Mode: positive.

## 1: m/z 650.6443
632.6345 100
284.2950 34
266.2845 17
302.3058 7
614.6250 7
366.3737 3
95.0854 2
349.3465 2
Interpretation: Tentatively the lipid Cer 42:1;O2 (C42H83NO3, [M+H]+). Eluted at 25.0 min.
Assigned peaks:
- 266.2845 C18H36N+
- 284.2950 C18H38NO+
- 302.3058 C18H40NO2+
- 614.6250 C42H80NO+
- 632.6345 C42H82NO2+

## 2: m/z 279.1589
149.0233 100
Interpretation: C16H23O4+; most likely C16H22O4 as [M+H]+. No structure assigned. Eluted at 25.0 min.
Chance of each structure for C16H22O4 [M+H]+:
- Dibutyl phthalate, CCCCOC(=O)c1ccccc1C(=O)OCCCC, p=0.27
- Diisobutyl phthalate, CC(C)COC(=O)c1ccccc1C(=O)OCC(C)C, p=0.06
- Octyl hydrogen phthalate, CCCCCCCCOC(=O)c1ccccc1C(=O)O, p=0.05
- none of these, p=0.62
Assigned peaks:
- 149.0233 C8H5O3+

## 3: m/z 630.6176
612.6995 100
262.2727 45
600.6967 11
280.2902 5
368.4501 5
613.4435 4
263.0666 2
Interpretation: Ion formula C42H80NO2+; adduct and structure open. This scan alone may not settle the call. Some main peaks are unassigned, so the spectrum may be mixed. Eluted at 25.1 min.

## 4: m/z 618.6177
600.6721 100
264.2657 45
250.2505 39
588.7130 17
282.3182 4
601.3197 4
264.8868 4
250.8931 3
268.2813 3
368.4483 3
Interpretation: Tentative composition C41H80NO2+. Some main peaks are unassigned, so the spectrum may be mixed. Eluted at 25.2 min.

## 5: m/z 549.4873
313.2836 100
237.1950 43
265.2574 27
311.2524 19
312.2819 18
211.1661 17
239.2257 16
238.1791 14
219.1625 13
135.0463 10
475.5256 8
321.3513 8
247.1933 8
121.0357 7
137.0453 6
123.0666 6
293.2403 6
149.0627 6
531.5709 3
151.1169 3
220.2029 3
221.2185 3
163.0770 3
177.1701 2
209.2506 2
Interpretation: Ion formula C35H65O4+; adduct and structure open. This scan alone may not settle the call. Some main peaks are unassigned, so the spectrum may be mixed. Eluted at 25.3 min.

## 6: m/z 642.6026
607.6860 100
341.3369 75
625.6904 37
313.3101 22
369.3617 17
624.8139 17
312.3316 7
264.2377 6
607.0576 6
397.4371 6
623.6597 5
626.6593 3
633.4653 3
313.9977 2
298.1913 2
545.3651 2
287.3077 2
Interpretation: Tentative composition C39H80NO5+. Some main peaks are unassigned, so the spectrum may be mixed. Eluted at 25.4 min.

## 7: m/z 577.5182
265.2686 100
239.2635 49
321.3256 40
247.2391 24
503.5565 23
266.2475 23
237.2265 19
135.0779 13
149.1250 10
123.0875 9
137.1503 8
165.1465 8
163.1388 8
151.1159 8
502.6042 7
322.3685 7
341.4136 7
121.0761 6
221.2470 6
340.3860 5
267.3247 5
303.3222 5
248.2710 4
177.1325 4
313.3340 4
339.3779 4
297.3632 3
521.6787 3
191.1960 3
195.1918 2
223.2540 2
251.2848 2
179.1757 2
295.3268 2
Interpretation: Ion formula C37H69O4+; adduct and structure open. This scan alone may not settle the call. Some main peaks are unassigned, so the spectrum may be mixed. Eluted at 25.5 min.

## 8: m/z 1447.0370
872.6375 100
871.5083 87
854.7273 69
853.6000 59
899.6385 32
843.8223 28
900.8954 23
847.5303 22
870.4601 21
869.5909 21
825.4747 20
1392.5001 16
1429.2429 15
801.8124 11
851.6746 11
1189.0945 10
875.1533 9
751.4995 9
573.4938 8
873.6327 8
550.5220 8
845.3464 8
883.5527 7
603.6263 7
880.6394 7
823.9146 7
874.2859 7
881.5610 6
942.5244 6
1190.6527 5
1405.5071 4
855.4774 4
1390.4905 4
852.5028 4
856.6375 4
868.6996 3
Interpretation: Tentative composition C79H150NO17P2+. Some main peaks are unassigned, so the spectrum may be mixed. Eluted at 25.5 min.

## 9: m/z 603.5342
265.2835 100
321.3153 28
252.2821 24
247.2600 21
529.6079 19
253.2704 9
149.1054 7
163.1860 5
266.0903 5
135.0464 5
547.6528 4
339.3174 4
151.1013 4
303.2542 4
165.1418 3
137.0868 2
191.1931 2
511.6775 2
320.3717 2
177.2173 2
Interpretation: Tentative composition C39H71O4+. Some main peaks are unassigned, so the spectrum may be mixed. Eluted at 25.6 min.

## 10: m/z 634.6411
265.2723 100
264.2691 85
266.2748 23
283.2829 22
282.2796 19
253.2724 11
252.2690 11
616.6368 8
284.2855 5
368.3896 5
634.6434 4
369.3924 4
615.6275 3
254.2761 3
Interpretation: Tentative composition C42H82NO2+. What was isolated is the M+2 isotope of that ion. Eluted at 25.6 min.

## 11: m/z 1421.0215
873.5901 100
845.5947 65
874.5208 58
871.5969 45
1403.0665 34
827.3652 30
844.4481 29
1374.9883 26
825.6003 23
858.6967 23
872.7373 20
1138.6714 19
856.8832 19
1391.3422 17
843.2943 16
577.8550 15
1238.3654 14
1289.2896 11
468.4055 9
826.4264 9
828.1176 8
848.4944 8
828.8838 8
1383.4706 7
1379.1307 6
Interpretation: Tentative composition C77H148NO17P2+. Some main peaks are unassigned, so the spectrum may be mixed. Eluted at 25.7 min.

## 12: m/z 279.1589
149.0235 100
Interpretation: C16H23O4+; most likely C16H22O4 as [M+H]+. No structure assigned. Eluted at 25.8 min.
Chance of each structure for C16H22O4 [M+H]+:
- Diisobutyl phthalate, CC(C)COC(=O)c1ccccc1C(=O)OCC(C)C, p=0.29
- Dibutyl phthalate, CCCCOC(=O)c1ccccc1C(=O)OCCCC, p=0.08
- Octyl hydrogen phthalate, CCCCCCCCOC(=O)c1ccccc1C(=O)O, p=0.07
- none of these, p=0.56
Assigned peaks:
- 149.0235 C8H5O3+

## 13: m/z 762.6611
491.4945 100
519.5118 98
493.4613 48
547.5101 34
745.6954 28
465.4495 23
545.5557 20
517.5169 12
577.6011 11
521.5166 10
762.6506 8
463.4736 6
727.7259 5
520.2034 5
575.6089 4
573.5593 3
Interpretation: Ion formula C47H88NO6+; adduct and structure open. This scan alone may not settle the call. Eluted at 25.8 min.
Assigned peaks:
- 493.4613 C32H61O3+
- 519.5118 C35H67O2+
- 547.5101 C36H67O3+

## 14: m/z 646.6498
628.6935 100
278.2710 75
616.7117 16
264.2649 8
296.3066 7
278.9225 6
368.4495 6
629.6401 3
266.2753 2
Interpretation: Ion formula C43H84NO2+; adduct and structure open. This scan alone may not settle the call. Some main peaks are unassigned, so the spectrum may be mixed. Eluted at 25.8 min.

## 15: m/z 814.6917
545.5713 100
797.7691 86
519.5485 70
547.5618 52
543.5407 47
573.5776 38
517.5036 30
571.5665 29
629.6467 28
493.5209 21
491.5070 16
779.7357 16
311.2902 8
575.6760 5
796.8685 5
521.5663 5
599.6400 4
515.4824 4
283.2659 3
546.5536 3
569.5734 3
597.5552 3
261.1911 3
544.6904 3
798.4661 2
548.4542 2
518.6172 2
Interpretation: Tentative composition C51H92NO6+. Eluted at 26.2 min.

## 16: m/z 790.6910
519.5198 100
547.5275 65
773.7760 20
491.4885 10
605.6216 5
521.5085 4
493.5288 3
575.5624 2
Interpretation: Ion formula C49H92NO6+; adduct and structure open. This scan alone may not settle the call. Eluted at 26.2 min.

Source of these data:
Organism: Homo sapiens
Acquired on: LTQ Orbitrap Velos
This injection: time: 72 h; treatment: vehicle (DMSO); strain: Huh7 cell line; method: positive ion mode lipidomics, LC-MS/MS; material: cultured cells (lipid extract)
Dataset: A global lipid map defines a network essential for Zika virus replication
